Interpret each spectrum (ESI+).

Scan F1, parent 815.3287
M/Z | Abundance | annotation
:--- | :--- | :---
195.0632 | 5 | C8H12NaO4+
213.0726 | 3 | 
281.0989 | 31 | C12H18NaO6+
282.1040 | 4 | 
299.1096 | 11 | C12H20NaO7+
367.1354 | 60 | C16H24NaO8+
368.1384 | 10 | 
385.1461 | 34 | C16H26NaO9+
386.1481 | 5 | 
453.1720 | 83 | C20H30NaO10+
454.1754 | 16 | 
455.1773 | 3 | 
471.1824 | 55 | C20H32NaO11+
472.1853 | 11 | 
539.2086 | 54 | 
540.2123 | 14 | 
557.2190 | 33 | 
558.2241 | 8 | 
625.2451 | 23 | 
626.2501 | 7 | 
643.2559 | 12 | 
644.2606 | 4 | 
711.2835 | 8 | 
712.2807 | 4 | 
729.2919 | 8 | 
812.5369 | 5 | 
813.5455 | 15 | 
815.3286 | 100 | precursor
Interpretation: [M+Na]+ of C36H56O19, probably CC(O)CC(=O)OC(C)CC(=O)OC(C)CC(=O)OC(C)CC(=O)OC(C)CC(=O)OC(C)CC(=O)OC(C)CC(=O)OC(C)CC(=O)OC(C)CC(=O)O. (p = 0.76). Elutes at 8.1 min.
Chance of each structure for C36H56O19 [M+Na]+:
  CC(O)CC(=O)OC(C)CC(=O)OC(C)CC(=O)OC(C)CC(=O)OC(C)CC(=O)OC(C)CC(=O)OC(C)CC(=O)OC(C)CC(=O)OC(C)CC(=O)O: 76%
  something else: 24%

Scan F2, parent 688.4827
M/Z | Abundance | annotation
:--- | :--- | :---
189.1119 | 11 | C9H17O4+
219.1604 | 5 | 
233.1735 | 11 | C12H25O4+
247.1532 | 23 | C12H23O5+
251.1843 | 4 | C12H27O5+
291.2169 | 9 | C15H31O5+
303.1399 | 9 | 
305.1952 | 36 | C15H29O6+
306.1974 | 6 | 
309.2275 | 12 | C15H33O6+
347.1656 | 11 | 
349.2570 | 5 | C18H37O6+
363.2375 | 24 | C18H35O7+
364.2393 | 7 | 
367.2683 | 17 | C18H39O7+
381.2469 | 5 | C18H37O8+
391.1920 | 11 | 
421.2783 | 7 | 
425.3107 | 15 | C21H45O8+
426.3135 | 5 | 
483.3519 | 10 | C24H51O9+
541.3823 | 5 | 
587.3128 | 6 | 
670.3809 | 7 | 
671.4595 | 100 | C33H67O13+ (loss of NH3)
672.4626 | 70 | 
673.4619 | 16 | 
686.3957 | 8 | 
Interpretation: Likely formula C33H66O13 ([M+NH4]+, ion C33H70NO13+). A better scan would help confirm this. (p = 0.86). Elutes at 8.1 min.
Chance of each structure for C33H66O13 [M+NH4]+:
  CC(O)COC(C)COC(C)COC(C)COC(C)COC(C)COC(C)COC(C)COC(C)COC(C)COC(C)C(=O)O (in silico): 10%
  CC(O)COC(C)COC(C)COC(C)COC(C)COC(C)COC(C)COC(C)COC(C)COC(C)COCCC(=O)O: 5%
  something else: 85%

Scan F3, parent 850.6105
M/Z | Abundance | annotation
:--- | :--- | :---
89.0594 | 100 | C4H9O2+
107.0699 | 5 | C4H11O3+
117.0909 | 10 | C6H13O2+
129.0903 | 4 | 
131.0699 | 9 | C6H11O3+
133.0857 | 55 | 
147.1008 | 4 | C7H15O3+
175.1325 | 5 | C9H19O3+
177.1118 | 83 | C8H17O4+
195.1215 | 5 | C8H19O5+
235.1532 | 12 | C11H23O5+
Interpretation: Tentative composition C41H88NO16+. (p = 0.66). Elutes at 8.2 min.
Chance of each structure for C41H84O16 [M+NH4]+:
  CCCCCCCCCCCOCCOCCOCCOCCOCCOCCOCCOCCOCCOCCOCCOCCOCCOCCOCCO: 48%
  something else: 52%

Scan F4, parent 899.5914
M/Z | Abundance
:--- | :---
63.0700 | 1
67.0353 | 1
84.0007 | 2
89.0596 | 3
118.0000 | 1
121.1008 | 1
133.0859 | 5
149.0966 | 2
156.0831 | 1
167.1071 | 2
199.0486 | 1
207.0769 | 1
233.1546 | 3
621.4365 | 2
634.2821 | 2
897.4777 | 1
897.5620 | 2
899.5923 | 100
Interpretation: Ion formula C43H88NaO17+; adduct and structure open. This ion alone may not settle the call. Elutes at 8.2 min.

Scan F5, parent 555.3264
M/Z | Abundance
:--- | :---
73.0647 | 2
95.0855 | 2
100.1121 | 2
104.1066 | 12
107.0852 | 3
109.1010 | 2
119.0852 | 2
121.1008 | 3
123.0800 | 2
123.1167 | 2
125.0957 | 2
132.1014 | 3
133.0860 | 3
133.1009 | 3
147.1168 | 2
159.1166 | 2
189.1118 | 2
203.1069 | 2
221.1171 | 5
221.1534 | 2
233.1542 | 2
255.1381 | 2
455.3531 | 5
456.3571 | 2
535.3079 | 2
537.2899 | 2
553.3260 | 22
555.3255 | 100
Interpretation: Fragments with one fitting formula: 159.1166 C12H15+, 147.1168 C11H15+, 123.1167 C9H15+, 121.1008 C9H13+, 119.0852 C9H11+, 109.1010 C8H13+, 107.0852 C8H11+, 104.1066 C5H14NO+, 100.1121 C6H14N+, 95.0855 C7H11+, 73.0647 C4H9O+. No formula scored well. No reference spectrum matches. Elutes at 8.3 min.

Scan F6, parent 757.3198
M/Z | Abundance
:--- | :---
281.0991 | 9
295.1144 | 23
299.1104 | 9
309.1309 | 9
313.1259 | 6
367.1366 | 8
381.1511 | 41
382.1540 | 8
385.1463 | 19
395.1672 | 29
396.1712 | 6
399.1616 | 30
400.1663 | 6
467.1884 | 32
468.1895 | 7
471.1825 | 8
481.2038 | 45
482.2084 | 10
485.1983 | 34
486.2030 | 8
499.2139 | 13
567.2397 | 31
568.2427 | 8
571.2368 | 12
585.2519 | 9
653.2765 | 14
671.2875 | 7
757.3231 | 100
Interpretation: No formula scored well. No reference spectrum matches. Elutes at 8.4 min.

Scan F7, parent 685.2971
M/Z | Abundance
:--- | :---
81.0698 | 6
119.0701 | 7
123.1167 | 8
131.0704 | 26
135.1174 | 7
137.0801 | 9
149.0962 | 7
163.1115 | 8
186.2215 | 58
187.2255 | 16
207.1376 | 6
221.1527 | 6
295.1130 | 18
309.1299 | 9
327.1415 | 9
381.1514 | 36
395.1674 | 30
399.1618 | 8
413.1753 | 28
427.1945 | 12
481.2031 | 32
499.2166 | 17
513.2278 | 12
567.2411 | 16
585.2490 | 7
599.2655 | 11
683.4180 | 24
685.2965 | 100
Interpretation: Fragments with one fitting formula: 163.1115 C11H15O+, 149.0962 C10H13O+, 135.1174 C10H15+, 131.0704 C6H11O3+, 123.1167 C9H15+, 119.0701 C5H11O3+, 81.0698 C6H9+. No formula scored well. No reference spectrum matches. Elutes at 8.4 min.

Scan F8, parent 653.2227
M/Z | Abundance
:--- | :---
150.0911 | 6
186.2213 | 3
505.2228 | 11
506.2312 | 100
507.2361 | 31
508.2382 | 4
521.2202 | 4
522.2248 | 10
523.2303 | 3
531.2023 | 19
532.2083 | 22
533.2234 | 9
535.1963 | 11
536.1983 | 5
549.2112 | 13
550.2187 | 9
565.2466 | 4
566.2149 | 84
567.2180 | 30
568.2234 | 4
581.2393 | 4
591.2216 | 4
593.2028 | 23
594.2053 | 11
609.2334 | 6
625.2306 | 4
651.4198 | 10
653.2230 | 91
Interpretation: Losses from the precursor: C2H4O2 to 593.2028. Fragments with one fitting formula: 150.0911 C9H12NO+. No formula scored well. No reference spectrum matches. Elutes at 8.4 min.

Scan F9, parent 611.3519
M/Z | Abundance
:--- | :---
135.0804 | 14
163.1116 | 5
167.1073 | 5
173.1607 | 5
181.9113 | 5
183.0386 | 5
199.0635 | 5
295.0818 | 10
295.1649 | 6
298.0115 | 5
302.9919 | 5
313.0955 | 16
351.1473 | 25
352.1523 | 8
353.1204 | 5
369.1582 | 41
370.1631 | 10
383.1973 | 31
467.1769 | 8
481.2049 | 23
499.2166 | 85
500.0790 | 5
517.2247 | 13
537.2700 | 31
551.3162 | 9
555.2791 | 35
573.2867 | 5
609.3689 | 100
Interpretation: Tentative composition C34H52NaO8+. This ion alone may not settle the call. Much of the strong signal is not assigned to this ion. Elutes at 8.4 min.

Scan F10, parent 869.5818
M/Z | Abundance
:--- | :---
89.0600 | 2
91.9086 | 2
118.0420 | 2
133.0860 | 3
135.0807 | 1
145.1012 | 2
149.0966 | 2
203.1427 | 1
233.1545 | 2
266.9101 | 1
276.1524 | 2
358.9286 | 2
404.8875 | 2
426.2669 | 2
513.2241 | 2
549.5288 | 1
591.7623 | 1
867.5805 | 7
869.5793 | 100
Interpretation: Tentative composition C42H86NaO16+. This ion alone may not settle the call. Elutes at 8.4 min.

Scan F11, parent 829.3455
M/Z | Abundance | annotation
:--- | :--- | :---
281.0991 | 20 | C12H18NaO6+
295.1145 | 16 | C13H20NaO6+
299.1092 | 10 | C12H20NaO7+
367.1356 | 32 | C16H24NaO8+
368.1387 | 5 | 
381.1514 | 39 | C17H26NaO8+
382.1542 | 7 | 
385.1458 | 21 | C16H26NaO9+
399.1625 | 13 | 
453.1725 | 29 | 
454.1756 | 6 | 
467.1880 | 57 | 
468.1910 | 13 | 
471.1826 | 32 | C20H32NaO11+
472.1862 | 7 | 
485.1987 | 30 | 
486.2020 | 7 | 
539.2087 | 12 | 
553.2247 | 43 | 
554.2264 | 11 | 
557.2186 | 14 | C24H38NaO13+
571.2346 | 21 | 
639.2611 | 20 | 
640.2654 | 7 | 
657.2728 | 8 | 
725.2975 | 10 | 
743.3058 | 7 | C33H52NaO17+ (loss of C4H6O2)
829.3445 | 100 | precursor
Interpretation: Tentative composition C37H58NaO19+. (p = 0.59). Elutes at 8.5 min.

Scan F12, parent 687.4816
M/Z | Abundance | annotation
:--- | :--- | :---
203.1065 | 3 | 
206.0657 | 6 | 
209.1170 | 10 | C12H17O3+
221.1170 | 15 | C13H17O3+
249.1846 | 6 | C16H25O2+
259.1689 | 4 | C17H23O2+
277.1795 | 84 | C17H25O3+
278.1829 | 15 | 
295.1900 | 100 | C17H27O4+
296.1934 | 17 | 
357.2783 | 17 | C24H37O2+
358.2815 | 4 | 
Interpretation: Tentative composition C41H67O8+. (p = 0.60). Elutes at 8.5 min.

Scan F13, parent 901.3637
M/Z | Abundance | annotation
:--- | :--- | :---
195.0618 | 4 | C8H12NaO4+
281.0995 | 31 | C12H18NaO6+
282.1023 | 5 | 
299.1100 | 10 | C12H20NaO7+
367.1360 | 61 | C16H24NaO8+
368.1395 | 9 | 
385.1464 | 26 | C16H26NaO9+
386.1481 | 4 | 
453.1729 | 79 | 
454.1761 | 16 | 
471.1833 | 50 | 
472.1880 | 12 | 
539.2094 | 73 | 
540.2130 | 19 | 
557.2198 | 46 | 
558.2230 | 11 | 
625.2462 | 31 | 
626.2501 | 10 | 
643.2565 | 18 | 
644.2577 | 3 | 
711.2823 | 13 | 
712.2864 | 5 | 
729.2930 | 8 | 
797.3195 | 8 | 
798.3193 | 3 | 
815.3173 | 4 | 
816.3334 | 3 | 
901.3658 | 100 | precursor
Interpretation: [M+Na]+ of C40H62O21, probably CC(O)CC(=O)OC(C)CC(=O)OC(C)CC(=O)OC(C)CC(=O)OC(C)CC(=O)OC(C)CC(=O)OC(C)CC(=O)OC(C)CC(=O)OC(C)CC(=O)OC(C)CC(=O)O. (p = 0.75). Elutes at 8.5 min.
Chance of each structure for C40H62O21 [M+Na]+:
  CC(O)CC(=O)OC(C)CC(=O)OC(C)CC(=O)OC(C)CC(=O)OC(C)CC(=O)OC(C)CC(=O)OC(C)CC(=O)OC(C)CC(=O)OC(C)CC(=O)OC(C)CC(=O)O: 75%
  something else: 25%

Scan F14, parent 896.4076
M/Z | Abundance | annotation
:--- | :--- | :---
69.0332 | 26 | C4H5O+
87.0438 | 5 | C4H7O2+
155.0701 | 100 | C8H11O3+
156.0735 | 3 | 
173.0806 | 10 | C8H13O4+
191.0908 | 4 | 
241.1066 | 18 | C12H17O5+
259.1171 | 21 | C12H19O6+
277.1275 | 3 | 
345.1540 | 13 | C16H25O8+
Interpretation: [M+NH4]+ of C40H62O21, probably CC(O)CC(=O)OC(C)CC(=O)OC(C)CC(=O)OC(C)CC(=O)OC(C)CC(=O)OC(C)CC(=O)OC(C)CC(=O)OC(C)CC(=O)OC(C)CC(=O)OC(C)CC(=O)O. Likely class: Carboxylic acids and derivatives. (p = 0.74). Elutes at 8.6 min.
Chance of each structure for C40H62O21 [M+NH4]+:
  CC(O)CC(=O)OC(C)CC(=O)OC(C)CC(=O)OC(C)CC(=O)OC(C)CC(=O)OC(C)CC(=O)OC(C)CC(=O)OC(C)CC(=O)OC(C)CC(=O)OC(C)CC(=O)O: 74%
  something else: 26%

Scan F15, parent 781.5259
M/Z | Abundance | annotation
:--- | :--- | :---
87.0436 | 1 | C4H7O2+
89.0592 | 1 | C4H9O2+
109.1007 | 1 | C8H13+
133.0857 | 1 | 
133.1008 | 1 | 
135.0802 | 1 | C9H11O+
147.1164 | 1 | C11H15+
149.0954 | 1 | C10H13O+
233.1531 | 1 | C15H21O2+
261.1451 | 1 | 
287.2357 | 1 | C20H31O+
317.1732 | 1 | 
345.2390 | 1 | 
414.2237 | 1 | 
781.5270 | 100 | precursor
Interpretation: Tentative composition C38H78NaO14+. This ion alone may not settle the call. (p = 0.63). Elutes at 8.6 min.

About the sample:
Organism or sample type: Ostreopsis
Acquired on: LTQ Orbitrap Elite
Sample metadata: material: culture supernatant; method: HCD 25 fragmentation; extract: PPL solid phase extraction at pH 8
Data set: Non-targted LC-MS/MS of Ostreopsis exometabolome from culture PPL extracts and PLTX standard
